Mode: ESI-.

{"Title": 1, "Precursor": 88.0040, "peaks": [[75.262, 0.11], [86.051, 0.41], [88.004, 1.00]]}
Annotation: Composition C2H2NO3-; not identified further. This scan alone may not settle the call. Eluted at 6.8 min. Energy setting: 35.

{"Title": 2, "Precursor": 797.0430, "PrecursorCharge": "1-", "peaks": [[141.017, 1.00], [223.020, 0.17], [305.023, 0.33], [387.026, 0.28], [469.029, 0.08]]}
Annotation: Reads as salt cluster ion (C20H30O20Na9-). Estimated probability 0.82. Eluted at 7.0 min. Energy setting: 35.

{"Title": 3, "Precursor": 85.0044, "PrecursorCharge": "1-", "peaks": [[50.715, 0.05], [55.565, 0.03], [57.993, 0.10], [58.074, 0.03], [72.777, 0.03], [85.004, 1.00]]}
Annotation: Composition C2HN2O2-; not identified further. This scan alone may not settle the call. Eluted at 6.9 min. Energy setting: 35.

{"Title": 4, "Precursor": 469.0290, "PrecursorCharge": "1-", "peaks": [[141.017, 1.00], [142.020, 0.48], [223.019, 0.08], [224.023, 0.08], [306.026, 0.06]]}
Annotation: Reads as salt cluster ion (C12H18O12Na5-). Estimated probability 0.65. Eluted at 6.9 min. Energy setting: 35.

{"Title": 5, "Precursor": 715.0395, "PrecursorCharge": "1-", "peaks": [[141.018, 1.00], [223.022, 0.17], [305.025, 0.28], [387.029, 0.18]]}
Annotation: Reads as salt cluster ion (C18H27O18Na8-). Estimated probability 0.56. Eluted at 6.9 min. Energy setting: 35.

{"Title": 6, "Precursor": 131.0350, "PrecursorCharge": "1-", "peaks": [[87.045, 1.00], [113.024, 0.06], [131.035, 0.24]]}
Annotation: Tentatively Glutaric acid, O=C(O)CCCC(=O)O (C5H8O4, [M-H]-). Estimated probability 0.65. Eluted at 6.8 min. Energy setting: 35.
Possible structures for C5H8O4 [M-H]- (probability): Glutaric acid, O=C(O)CCCC(=O)O 65%; Methylsuccinic acid, CC(CC(=O)O)C(=O)O 4%; 2-hydroxy-2-methyl-3-oxobutanoic acid, CC(=O)C(C)(O)C(=O)O 3%; other 28%
Peak assignments: 87.045: C4H7O2- (CO2 lost); 113.024: C5H5O3- (H2O lost); 131.035: C5H7O4- (precursor)

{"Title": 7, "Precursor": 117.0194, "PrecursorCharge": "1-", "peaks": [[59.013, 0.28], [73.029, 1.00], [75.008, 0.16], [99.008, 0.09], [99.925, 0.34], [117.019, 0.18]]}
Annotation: Tentatively Succinic acid, O=C(O)CCC(=O)O (C4H6O4, [M-H]-). Estimated probability 0.63. Eluted at 6.9 min. Energy setting: 35.
Possible structures for C4H6O4 [M-H]- (probability): Succinic acid, O=C(O)CCC(=O)O 63%; other 37%
Peak assignments: 59.013: C2H3O2- (C2H2O2 lost); 73.029: C3H5O2- (CO2 lost); 75.008: C2H3O3- (C2H2O lost); 99.008: C4H3O3- (H2O lost); 117.019: C4H5O4- (precursor)

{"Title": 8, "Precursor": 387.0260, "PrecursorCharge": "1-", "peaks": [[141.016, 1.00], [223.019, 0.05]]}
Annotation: Reads as salt cluster ion (C10H15O10Na4-). Estimated probability 0.79. Eluted at 6.9 min. Energy setting: 35.

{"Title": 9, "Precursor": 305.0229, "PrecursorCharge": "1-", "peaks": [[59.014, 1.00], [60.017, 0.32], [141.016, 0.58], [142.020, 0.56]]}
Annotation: Reads as salt cluster ion (C8H12O8Na3-). Estimated probability 0.96. Eluted at 6.9 min. Energy setting: 35.

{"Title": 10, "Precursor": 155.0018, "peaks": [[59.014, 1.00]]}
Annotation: Tentative composition C3H7O5S-. This scan alone may not settle the call. Estimated probability 0.87. Eluted at 6.9 min. Energy setting: 35.
Peak assignments: 59.014: C2H3O2- (CH4O3S lost)

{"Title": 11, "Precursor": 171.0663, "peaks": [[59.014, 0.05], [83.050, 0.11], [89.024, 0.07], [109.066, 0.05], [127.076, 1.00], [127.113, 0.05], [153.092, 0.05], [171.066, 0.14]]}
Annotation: Likely formula C8H12O4 ([M-H]-, ion C8H11O4-). This scan alone may not settle the call. Estimated probability 0.72. Eluted at 6.8 min. Energy setting: 35.
Peak assignments: 59.014: C2H3O2-; 83.050: C5H7O- (C3H4O3 lost); 89.024: C3H5O3- (C5H6O lost); 109.066: C7H9O- (CH2O3 lost); 127.076: C7H11O2- (CO2 lost); 171.066: C8H11O4- (precursor)

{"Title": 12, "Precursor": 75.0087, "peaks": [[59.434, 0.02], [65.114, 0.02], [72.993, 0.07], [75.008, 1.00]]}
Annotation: Composition C2H3O3-; not identified further. This scan alone may not settle the call. Eluted at 6.9 min. Energy setting: 35.

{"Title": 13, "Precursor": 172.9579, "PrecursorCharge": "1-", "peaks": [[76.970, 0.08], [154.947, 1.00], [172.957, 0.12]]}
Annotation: Reads as inorganic or metal-containing ion. Estimated probability 0.80. Eluted at 6.8 min. Energy setting: 35.

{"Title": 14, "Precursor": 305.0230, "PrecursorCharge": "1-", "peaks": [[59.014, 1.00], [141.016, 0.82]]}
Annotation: Reads as salt cluster ion (C8H12O8Na3-). Estimated probability 0.97. Eluted at 6.9 min. Energy setting: 35.

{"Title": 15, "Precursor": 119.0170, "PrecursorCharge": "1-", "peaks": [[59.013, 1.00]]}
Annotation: Likely formula C4H8O2S ([M-H]-, ion C4H7O2S-). This scan alone may not settle the call. Estimated probability 0.83. The spectrum may be mixed. Eluted at 6.9 min. Energy setting: 35.
Possible structures for C4H8O2S [M-H]- (probability): 3-(Methylthio)propionic acid, CSCCC(=O)O 25%; 2-sulfanylethyl acetate, CC(=O)OCCS 3%; other 72%
Peak assignments: 59.013: C2H3O2- (C2H4S lost)

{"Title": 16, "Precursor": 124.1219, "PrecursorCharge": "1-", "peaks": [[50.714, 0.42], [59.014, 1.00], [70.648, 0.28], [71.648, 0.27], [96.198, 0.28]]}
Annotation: Reads as inorganic or metal-containing ion. This scan alone may not settle the call. Estimated probability 0.78. Eluted at 6.8 min. Energy setting: 35.

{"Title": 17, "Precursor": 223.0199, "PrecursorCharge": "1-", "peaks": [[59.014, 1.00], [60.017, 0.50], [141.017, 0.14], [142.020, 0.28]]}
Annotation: Reads as salt cluster ion (C6H9O6Na2-). Estimated probability 0.97. Eluted at 7.0 min. Energy setting: 35.

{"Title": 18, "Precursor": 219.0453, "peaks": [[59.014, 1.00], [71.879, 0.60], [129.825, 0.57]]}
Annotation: Composition C6H14ClO6-; not identified further. What was isolated is the M+2 isotope of that ion. Eluted at 6.9 min. Energy setting: 35.

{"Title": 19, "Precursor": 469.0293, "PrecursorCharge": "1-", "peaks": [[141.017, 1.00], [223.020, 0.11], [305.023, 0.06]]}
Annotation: Reads as salt cluster ion (C12H18O12Na5-). Estimated probability 0.52. Eluted at 6.9 min. Energy setting: 35.

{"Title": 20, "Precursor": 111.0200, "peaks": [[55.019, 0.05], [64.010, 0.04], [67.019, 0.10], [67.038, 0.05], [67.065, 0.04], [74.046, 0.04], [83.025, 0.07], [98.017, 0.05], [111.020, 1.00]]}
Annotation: Likely formula C4H4N2O2 ([M-H]-, ion C4H3N2O2-). Eluted at 6.9 min. Energy setting: 35.

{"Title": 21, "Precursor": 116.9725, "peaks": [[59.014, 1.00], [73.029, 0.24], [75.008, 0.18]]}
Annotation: No annotation. Eluted at 7.0 min. Energy setting: 35.

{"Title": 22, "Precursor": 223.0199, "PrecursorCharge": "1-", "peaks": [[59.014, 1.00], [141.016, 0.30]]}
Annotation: Reads as salt cluster ion (C6H9O6Na2-). Estimated probability 0.97. Eluted at 6.9 min. Energy setting: 35.

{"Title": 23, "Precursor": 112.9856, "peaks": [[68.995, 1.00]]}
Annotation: [M-H]- of C2HF3O2, probably Trifluoroacetic acid, O=C(O)C(F)(F)F. Class: Carboxylic acids and derivatives. This scan alone may not settle the call. Estimated probability 0.77. Eluted at 6.9 min. Energy setting: 35.
Possible structures for C2HF3O2 [M-H]- (probability): Trifluoroacetic acid, O=C(O)C(F)(F)F 77%; other 23%
Peak assignments: 68.995: CF3- (CO2 lost)

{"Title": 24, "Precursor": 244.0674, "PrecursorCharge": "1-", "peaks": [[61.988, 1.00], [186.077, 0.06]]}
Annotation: Ranked ion formulas (unconfirmed): C6H14NO9- (score 0.83, explains 54%). Eluted at 6.9 min. Energy setting: 35.

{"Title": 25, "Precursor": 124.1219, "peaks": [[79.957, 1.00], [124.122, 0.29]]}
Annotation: Reads as inorganic or metal-containing ion. Estimated probability 0.80. The spectrum may be mixed. Eluted at 6.9 min. Energy setting: 35.

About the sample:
Organism or sample type: Homo sapiens
Acquired on: Thermo Orbitrap Fusion Lumos Tribrid
Study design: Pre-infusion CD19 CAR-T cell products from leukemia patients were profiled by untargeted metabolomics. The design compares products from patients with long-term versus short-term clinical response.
Material: pre-infusion CD19 CAR-T cells
Clinical group: leukemia
Method: HILIC negative mode
Run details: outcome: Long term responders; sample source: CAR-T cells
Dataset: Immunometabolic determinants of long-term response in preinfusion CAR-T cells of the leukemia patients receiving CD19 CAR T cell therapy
